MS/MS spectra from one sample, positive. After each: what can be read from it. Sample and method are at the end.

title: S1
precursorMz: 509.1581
(281.0794,100)
(251.0675,51) C11H16KO4+
(299.0921,32) C17H15O5+
(507.3288,27)
(265.0852,23) C17H13O3+
(337.2739,21)
(282.0826,20)
(371.1064,9)
(283.2250,9)
(300.0820,8)
(229.0837,6) C9H18KO4+
(267.0992,6) C12H20KO4+
(506.3304,6)
(489.3158,5)
(395.1455,5)
(252.0818,5)
(507.2380,5)
(193.0531,5)
(275.0851,5)
(283.0956,5) C17H15O4+
(301.0859,5)
(338.2851,5)
(227.0740,5)
(281.1218,4) C11H21O8+
(402.1167,4)
(85.1006,4) C6H13+
(460.7031,4)
(108.0553,4)
(266.0732,4)
(429.3501,4)
(160.9862,4)
(179.0541,4)
(271.1845,4)
(427.3575,4)
(501.0609,4)
(109.0304,4)
Call: Ion formula probably C26H30KO8+. Estimated probability 0.55. RT = 433 s

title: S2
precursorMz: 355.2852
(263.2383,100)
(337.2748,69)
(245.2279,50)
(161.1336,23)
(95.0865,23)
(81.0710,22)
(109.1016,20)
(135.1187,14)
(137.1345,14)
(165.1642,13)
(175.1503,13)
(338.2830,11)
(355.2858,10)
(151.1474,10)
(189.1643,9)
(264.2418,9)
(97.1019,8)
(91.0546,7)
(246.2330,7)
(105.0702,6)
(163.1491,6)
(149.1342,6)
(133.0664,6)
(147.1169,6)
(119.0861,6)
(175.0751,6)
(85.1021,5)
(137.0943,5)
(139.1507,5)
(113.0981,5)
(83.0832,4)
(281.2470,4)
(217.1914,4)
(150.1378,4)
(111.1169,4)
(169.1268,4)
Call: The ion is C21H39O4+. This scan alone may not settle the call. RT = 438 s

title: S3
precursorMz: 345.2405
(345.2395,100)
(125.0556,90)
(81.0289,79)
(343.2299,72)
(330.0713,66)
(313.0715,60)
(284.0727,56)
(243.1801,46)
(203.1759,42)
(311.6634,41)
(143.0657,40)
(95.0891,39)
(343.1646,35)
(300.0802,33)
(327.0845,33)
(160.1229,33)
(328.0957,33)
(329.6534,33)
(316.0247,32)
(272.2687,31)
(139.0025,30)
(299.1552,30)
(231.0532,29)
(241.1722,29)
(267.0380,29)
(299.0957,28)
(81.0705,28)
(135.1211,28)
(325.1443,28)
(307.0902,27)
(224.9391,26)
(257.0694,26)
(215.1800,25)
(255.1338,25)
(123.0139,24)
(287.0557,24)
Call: Ion formula probably C20H34NaO3+. This scan alone may not settle the call. Much of the strong signal is not assigned to this ion. RT = 433 s

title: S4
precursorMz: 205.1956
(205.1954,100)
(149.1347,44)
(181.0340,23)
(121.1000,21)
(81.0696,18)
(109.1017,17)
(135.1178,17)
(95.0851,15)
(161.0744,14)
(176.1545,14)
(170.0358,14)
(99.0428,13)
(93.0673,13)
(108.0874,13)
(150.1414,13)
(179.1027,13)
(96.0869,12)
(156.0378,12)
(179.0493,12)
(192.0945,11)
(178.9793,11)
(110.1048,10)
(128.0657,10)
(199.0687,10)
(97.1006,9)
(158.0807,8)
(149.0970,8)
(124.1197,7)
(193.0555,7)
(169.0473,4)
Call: The ion is C15H25+. RT = 431 s

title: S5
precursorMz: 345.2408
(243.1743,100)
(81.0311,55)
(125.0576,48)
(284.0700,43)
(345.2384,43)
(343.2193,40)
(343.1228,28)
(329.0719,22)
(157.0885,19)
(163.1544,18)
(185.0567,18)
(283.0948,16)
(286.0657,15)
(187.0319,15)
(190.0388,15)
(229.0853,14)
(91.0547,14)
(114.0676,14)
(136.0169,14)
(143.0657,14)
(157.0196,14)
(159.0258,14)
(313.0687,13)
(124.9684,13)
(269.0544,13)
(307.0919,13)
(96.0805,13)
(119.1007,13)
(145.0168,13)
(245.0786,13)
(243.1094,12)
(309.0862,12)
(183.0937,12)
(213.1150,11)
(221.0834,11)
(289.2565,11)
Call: Ion formula probably C20H34NaO3+. This scan alone may not settle the call. Much of the strong signal is not assigned to this ion. RT = 434 s

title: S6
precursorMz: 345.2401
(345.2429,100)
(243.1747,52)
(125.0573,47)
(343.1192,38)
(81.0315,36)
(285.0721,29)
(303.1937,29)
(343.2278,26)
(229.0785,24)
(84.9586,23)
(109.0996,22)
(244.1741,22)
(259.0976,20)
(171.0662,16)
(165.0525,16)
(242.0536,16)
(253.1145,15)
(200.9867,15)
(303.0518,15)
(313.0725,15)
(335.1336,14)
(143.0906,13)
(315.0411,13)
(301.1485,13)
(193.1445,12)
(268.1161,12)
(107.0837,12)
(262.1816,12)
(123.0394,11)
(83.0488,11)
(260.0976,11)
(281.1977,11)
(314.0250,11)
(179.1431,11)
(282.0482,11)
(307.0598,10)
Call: Losses from the precursor: C3H6 to 303.1937. RT = 442 s

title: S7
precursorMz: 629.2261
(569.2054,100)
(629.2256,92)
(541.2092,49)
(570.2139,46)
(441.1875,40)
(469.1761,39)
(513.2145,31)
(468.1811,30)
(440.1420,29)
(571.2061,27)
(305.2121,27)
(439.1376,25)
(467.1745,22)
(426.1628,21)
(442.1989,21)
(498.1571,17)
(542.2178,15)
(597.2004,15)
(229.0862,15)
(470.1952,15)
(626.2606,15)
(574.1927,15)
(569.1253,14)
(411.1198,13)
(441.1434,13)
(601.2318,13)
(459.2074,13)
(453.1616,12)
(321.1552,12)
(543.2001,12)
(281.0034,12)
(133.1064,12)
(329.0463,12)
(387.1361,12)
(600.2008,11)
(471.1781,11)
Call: Losses from the precursor: CO to 601.2318, CH4O to 597.2004, C2H4O2 to 569.2054, C6H10O5 to 467.1745. RT = 432 s

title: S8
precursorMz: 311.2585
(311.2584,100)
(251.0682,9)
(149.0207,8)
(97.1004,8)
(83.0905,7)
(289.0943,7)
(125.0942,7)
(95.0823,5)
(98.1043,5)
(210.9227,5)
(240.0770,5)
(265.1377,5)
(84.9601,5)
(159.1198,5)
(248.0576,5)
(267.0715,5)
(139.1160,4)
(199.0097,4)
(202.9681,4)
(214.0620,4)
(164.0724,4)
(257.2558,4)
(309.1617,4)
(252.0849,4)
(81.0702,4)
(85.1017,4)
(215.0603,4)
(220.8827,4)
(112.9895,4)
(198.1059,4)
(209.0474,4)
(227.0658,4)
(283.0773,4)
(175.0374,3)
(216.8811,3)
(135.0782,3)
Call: Ion formula probably C19H35O3+. This scan alone may not settle the call. RT = 426 s

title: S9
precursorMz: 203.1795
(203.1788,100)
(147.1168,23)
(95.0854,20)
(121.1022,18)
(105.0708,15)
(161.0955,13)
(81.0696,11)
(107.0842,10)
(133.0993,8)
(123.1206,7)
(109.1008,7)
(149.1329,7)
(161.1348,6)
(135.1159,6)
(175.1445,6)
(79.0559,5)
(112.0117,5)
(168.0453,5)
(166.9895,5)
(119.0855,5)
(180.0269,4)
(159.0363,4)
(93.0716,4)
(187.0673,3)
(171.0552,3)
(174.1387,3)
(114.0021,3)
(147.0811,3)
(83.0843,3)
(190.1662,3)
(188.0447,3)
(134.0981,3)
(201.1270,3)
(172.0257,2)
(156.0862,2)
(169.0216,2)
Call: The ion is C15H23+. This scan alone may not settle the call. RT = 442 s

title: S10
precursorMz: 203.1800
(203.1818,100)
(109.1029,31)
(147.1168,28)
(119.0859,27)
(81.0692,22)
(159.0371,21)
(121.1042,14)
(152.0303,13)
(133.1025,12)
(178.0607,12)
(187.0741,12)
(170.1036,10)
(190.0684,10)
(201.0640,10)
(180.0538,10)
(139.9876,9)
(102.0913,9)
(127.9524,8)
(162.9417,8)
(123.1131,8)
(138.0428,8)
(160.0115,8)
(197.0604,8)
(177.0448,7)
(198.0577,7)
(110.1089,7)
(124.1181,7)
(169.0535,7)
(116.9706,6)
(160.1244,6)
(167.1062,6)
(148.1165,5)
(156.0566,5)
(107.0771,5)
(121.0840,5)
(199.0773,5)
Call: Losses from the precursor: C4H8 to 147.1168. Low-mass fragments fit 147.1168 C11H15+, 119.0859 C9H11+, 81.0692 C6H9+. RT = 434 s

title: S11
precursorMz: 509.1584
(281.0783,100) C15H14NaO4+
(251.0696,41) C16H11O3+
(299.0899,24)
(282.0807,13)
(507.3262,10)
(506.2605,9)
(194.9988,7)
(252.0710,7)
(229.0813,7)
(269.0809,6) C16H13O4+
(269.2151,6)
(265.0818,6)
(300.0940,5)
(507.2591,5)
(373.2192,4)
(133.0928,4)
(489.3282,4)
(89.0630,4)
(229.2232,4)
(267.0907,4)
(387.7653,4)
(402.1284,4)
(280.9983,4)
(151.0775,3)
(273.0591,3)
(266.0858,3)
(259.0922,3)
(493.1897,3)
(270.0806,3)
(283.0966,3)
(85.0985,3)
(468.7358,3)
(220.9561,3)
(311.0955,3)
(345.0621,3)
(283.2160,3)
Call: Likely formula C29H26O7 ([M+Na]+, ion C29H26NaO7+). This scan alone may not settle the call. Estimated probability 0.83. RT = 425 s

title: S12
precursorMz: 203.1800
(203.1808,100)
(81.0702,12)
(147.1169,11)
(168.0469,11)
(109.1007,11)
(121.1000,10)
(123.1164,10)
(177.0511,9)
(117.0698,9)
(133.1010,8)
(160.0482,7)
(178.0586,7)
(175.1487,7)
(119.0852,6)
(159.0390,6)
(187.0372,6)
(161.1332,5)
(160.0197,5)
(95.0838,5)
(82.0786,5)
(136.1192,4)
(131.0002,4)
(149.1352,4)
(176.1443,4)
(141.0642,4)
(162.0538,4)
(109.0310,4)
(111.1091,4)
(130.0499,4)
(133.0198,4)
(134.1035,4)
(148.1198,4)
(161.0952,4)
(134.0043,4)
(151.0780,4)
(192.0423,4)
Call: Losses from the precursor: C2H4 to 175.1487, C3H6 to 161.1332, C4H8 to 147.1169. Low-mass fragments fit 147.1169 C11H15+, 133.1010 C10H13+, 123.1164 C9H15+, 119.0852 C9H11+, 117.0698 C9H9+, 109.1007 C8H13+, 81.0702 C6H9+. RT = 433 s

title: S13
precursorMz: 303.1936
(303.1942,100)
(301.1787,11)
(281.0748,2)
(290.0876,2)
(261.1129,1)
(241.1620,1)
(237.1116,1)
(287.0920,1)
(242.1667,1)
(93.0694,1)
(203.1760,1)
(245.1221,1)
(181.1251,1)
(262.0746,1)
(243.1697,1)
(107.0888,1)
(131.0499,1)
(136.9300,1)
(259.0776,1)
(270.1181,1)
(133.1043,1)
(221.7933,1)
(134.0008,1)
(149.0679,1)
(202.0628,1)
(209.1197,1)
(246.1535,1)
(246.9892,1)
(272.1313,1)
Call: Ion formula probably C17H28NaO3+. This scan alone may not settle the call. RT = 438 s

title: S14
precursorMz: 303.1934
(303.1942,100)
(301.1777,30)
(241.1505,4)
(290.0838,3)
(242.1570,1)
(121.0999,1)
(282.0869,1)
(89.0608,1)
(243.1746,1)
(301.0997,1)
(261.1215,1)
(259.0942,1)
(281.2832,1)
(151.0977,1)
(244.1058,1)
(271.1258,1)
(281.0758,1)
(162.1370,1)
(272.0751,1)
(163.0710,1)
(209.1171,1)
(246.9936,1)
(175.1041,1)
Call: Ion formula probably C17H28NaO3+. This scan alone may not settle the call. RT = 439 s

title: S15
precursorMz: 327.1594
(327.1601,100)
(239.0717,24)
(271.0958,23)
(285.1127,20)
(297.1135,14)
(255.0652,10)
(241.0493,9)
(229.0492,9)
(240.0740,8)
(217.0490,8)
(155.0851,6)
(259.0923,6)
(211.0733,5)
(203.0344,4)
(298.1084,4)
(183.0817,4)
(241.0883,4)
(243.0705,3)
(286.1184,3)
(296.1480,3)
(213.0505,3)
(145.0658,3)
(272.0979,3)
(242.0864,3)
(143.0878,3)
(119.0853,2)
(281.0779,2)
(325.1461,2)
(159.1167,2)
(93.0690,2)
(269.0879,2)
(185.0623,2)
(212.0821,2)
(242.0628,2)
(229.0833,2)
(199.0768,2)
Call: Likely formula C20H22O4 ([M+H]+, ion C20H23O4+). RT = 437 s

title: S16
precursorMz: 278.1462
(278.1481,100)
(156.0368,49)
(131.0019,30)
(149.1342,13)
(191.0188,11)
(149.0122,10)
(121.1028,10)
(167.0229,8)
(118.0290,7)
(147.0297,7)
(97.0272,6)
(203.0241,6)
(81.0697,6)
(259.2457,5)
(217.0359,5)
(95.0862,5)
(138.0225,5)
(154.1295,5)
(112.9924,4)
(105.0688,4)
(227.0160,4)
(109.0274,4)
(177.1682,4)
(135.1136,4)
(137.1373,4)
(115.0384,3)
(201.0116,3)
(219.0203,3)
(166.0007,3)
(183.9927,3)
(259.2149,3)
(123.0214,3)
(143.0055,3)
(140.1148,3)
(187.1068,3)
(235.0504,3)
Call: Low-mass fragments fit 115.0384 C5H7O3+, 95.0862 C7H11+, 81.0697 C6H9+. RT = 437 s

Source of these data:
Species: Citrus sinensis
MS platform: maXis 4G
Preparation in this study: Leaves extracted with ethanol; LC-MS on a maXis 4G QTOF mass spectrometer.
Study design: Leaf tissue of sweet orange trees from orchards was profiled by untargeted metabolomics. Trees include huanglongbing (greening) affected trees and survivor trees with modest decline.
Method: maXis 4G LC-MS
Extract: ethanol
Material: leaf
Study: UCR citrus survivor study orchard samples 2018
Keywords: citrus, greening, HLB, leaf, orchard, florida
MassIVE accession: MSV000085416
